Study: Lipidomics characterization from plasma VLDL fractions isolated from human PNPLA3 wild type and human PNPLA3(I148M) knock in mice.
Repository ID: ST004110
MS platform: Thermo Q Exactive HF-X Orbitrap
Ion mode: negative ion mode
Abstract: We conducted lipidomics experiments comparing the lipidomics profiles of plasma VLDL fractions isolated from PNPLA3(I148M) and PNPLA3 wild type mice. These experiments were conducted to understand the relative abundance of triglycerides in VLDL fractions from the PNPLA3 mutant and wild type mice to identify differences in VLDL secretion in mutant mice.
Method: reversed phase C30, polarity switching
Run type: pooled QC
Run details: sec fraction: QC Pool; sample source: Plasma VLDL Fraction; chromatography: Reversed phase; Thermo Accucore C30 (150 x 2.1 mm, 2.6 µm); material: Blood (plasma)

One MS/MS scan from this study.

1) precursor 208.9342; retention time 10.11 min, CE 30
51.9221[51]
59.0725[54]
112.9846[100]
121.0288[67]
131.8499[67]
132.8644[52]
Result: Likely inorganic or metal-containing ion. Confidence 0.65.
